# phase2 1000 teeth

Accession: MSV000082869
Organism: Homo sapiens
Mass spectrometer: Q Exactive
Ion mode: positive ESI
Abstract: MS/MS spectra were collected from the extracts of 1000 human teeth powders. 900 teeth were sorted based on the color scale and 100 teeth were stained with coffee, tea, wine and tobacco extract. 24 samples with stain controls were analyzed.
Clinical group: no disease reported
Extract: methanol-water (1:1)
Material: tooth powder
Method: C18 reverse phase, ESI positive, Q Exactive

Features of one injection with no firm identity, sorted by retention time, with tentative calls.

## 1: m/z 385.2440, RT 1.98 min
81.0699=9.9 [C6H9+]
84.0808=17.8 [C5H10N+]
86.0599=13.4 [C4H8NO+]
86.0964=99.1 [C5H12N+]
102.0912=100.0 [C5H12NO+]
110.0711=20.4 [C5H8N3+]
116.0704=16.5 [C5H10NO2+]
123.1166=18.4 [C9H15+]
127.0866=12.6 [C6H11N2O+]
129.1020=13.4 [C6H13N2O+]
155.0814=13.8 [C7H11N2O2+]
169.1334=95.0 [C9H17N2O+]
197.1281=47.3 [C10H17N2O2+]
202.1069=17.0 [C9H16NO4+]
215.1383=16.1 [C10H19N2O3+]
229.1544=11.2 [C11H21N2O3+]
268.1658=13.4 [C13H22N3O3+]
272.1604=10.4 [C12H22N3O4+]
Annotation: Best ion formula, uncertain: C18H33N4O5+. This scan alone may not settle the call. Confidence 0.73.

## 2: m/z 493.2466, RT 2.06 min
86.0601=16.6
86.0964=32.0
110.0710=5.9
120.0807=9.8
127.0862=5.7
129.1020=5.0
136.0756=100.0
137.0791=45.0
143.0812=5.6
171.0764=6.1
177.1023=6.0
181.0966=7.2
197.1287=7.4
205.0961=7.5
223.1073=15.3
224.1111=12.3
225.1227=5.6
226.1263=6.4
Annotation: Best ion formula, uncertain: C23H34N5O7+. The selected precursor is its M+1 isotope peak. Confidence 0.59.

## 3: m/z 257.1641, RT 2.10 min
81.0700=3.1 [C6H9+]
84.0810=1.6 [C5H10N+]
86.0601=8.6 [C4H8NO+]
86.0965=2.0 [C5H12N+]
98.0599=9.9 [C5H8NO+]
102.0912=11.1 [C5H12NO+]
123.1166=6.5 [C9H15+]
126.0548=4.7
143.0853=11.7 [C11H11+]
145.0491=1.4
170.0962=6.1 [C12H12N+ (C4H9NO lost)]
172.1122=2.9 [C12H14N+ (C4H7NO lost)]
193.1383=5.5
202.1069=3.4
211.1438=2.8
222.1275=2.5 [C16H16N+ (H2O + NH3 lost)]
239.1552=3.1 [C16H19N2+ (H2O lost)]
257.1645=100.0 [C16H21N2O+ (precursor)]
Annotation: Best ion formula, uncertain: C16H21N2O+. Another ion of the same compound would help confirm this. Confidence 0.60.

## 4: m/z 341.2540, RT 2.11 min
84.0807=29.9 [C5H10N+]
86.0600=100.0 [C4H8NO+]
86.0963=84.9 [C5H12N+]
88.1119=33.1 [C5H14N+]
110.0712=19.5 [C5H8N3+]
115.0864=10.6 [C5H11N2O+]
116.0704=40.5 [C5H10NO2+]
117.0739=19.8
120.0807=81.8 [C8H10N+]
129.1018=19.8 [C6H13N2O+]
143.0815=17.5 [C6H11N2O2+]
145.1329=31.6 [C7H17N2O+]
169.1335=59.6 [C9H17N2O+]
171.0761=36.5 [C7H11N2O3+]
197.1275=31.0 [C10H17N2O2+]
255.1630=26.0
258.1809=17.2 [C12H24N3O3+ (C5H9N lost)]
341.2536=17.0 [C17H33N4O3+ (precursor)]
Annotation: C17H33N4O3+; most likely C17H32N4O3 as [M+H]+. No structure assigned. This scan alone may not settle the call. Confidence 0.71.

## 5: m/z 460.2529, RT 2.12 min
81.0699=7.9 [C6H9+]
84.0807=9.5 [C5H10N+]
86.0964=4.6 [C5H12N+]
99.0438=7.8 [C5H7O2+]
101.0232=7.6 [C4H5O3+]
102.0912=9.1 [C5H12NO+]
115.0389=5.6 [C5H7O3+]
123.1166=25.8 [C9H15+]
127.0864=3.4
145.0493=4.9 [C6H9O4+]
159.0650=6.1 [C7H11O4+]
189.0754=20.3 [C8H13O5+]
206.1022=4.0 [C8H16NO5+]
215.1389=3.1
216.1229=22.1 [C10H18NO4+]
246.1332=100.0 [C11H20NO5+]
272.1473=4.6 [C13H22NO5+]
460.2569=41.8 [C22H38NO9+ (precursor)]
Annotation: C22H38NO9+; most likely C22H37NO9 as [M+H]+. No structure assigned. Confidence 0.87.
Candidates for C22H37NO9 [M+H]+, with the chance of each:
  COC(=O)CCC(=O)OC1CC(C)(C)N(CCOC(=O)CCC(=O)OCCO)C(C)(C)C1 (in silico): 0.20
  something else: 0.80

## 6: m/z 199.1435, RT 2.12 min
83.0492=2.4
84.0444=100.0 [C4H6NO+]
85.0396=16.4 [C3H5N2O+]
86.0966=7.3 [C5H12N+]
88.1120=84.0 [C5H14N+]
97.0394=5.5 [C4H5N2O+]
100.0756=5.7 [C5H10NO+ (C5H9NO lost)]
153.1020=63.5 [C8H13N2O+ (C2H6O lost)]
154.1224=2.6
171.1492=3.0
181.0976=1.2
199.1438=42.4 [C10H19N2O2+ (precursor)]
Annotation: C10H19N2O2+; most likely C10H18N2O2 as [M+H]+. No structure assigned. Class: Carboxylic acids and derivatives. Confidence 0.72.
Candidates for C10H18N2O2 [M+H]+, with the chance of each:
  N-(3-methylbutyl)-5-oxopyrrolidine-2-carboxamide, CC(C)CCNC(=O)C1CCC(=O)N1 (in silico): 0.06
  CCC(C)CNC(=O)C1CCC(=O)N1 (in silico): 0.05
  something else: 0.89

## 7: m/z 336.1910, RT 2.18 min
84.0806=1.0
86.0598=1.0
86.0964=100.0 [C5H12N+]
116.0702=1.1
120.0806=23.4 [C8H10N+]
129.1017=1.1
143.1177=4.6 [C7H15N2O+]
144.0655=1.1
166.0860=27.3 [C9H12NO2+]
171.1124=15.6 [C8H15N2O2+]
177.1020=7.0 [C10H13N2O+]
223.1073=18.4 [C11H15N2O3+]
336.1904=2.7 [C17H26N3O4+ (precursor)]
Annotation: Tentatively Ile-Gly-Phe, CCC(C)C(N)C(=O)NCC(=O)NC(Cc1ccccc1)C(=O)O or a related isomer (C17H25N3O4, [M+H]+). Class: Polypeptides. Confidence 0.60.
Candidates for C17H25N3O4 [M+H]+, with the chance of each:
  Ile-Gly-Phe, CCC(C)C(N)C(=O)NCC(=O)NC(Cc1ccccc1)C(=O)O: 0.60
  Leu-Gly-Phe, CC(C)CC(N)C(=O)NCC(=O)NC(Cc1ccccc1)C(=O)O: 0.15
  something else: 0.25

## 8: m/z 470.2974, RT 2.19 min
84.0445=6.6 [C4H6NO+]
84.0810=8.1 [C5H10N+]
86.0600=26.1 [C4H8NO+]
86.0964=100.0 [C5H12N+]
110.0712=15.9 [C5H8N3+]
115.0866=7.0 [C5H11N2O+]
116.0701=9.2 [C5H10NO2+]
120.0805=23.0 [C8H10N+]
129.1019=19.9 [C6H13N2O+]
143.1172=12.2 [C7H15N2O+]
155.0812=6.9 [C7H11N2O2+]
169.1328=6.8 [C9H17N2O+]
171.0762=7.4 [C7H11N2O3+]
183.1490=46.0 [C10H19N2O+]
187.1077=15.8 [C8H15N2O3+]
211.1432=27.3 [C11H19N2O2+]
268.1646=28.5 [C13H22N3O3+]
353.2543=18.7 [C18H33N4O3+]
Annotation: C22H40N5O6+; most likely C22H39N5O6 as [M+H]+. No structure assigned. Class: Polypeptides. This scan alone may not settle the call. Confidence 0.88.
Candidates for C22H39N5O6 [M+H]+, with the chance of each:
  CC(C)CC(NC(=O)CNC(=O)C(CC(C)C)NC(=O)C1CCCN1)C(=O)NC(C)C(=O)O: 0.25
  something else: 0.75
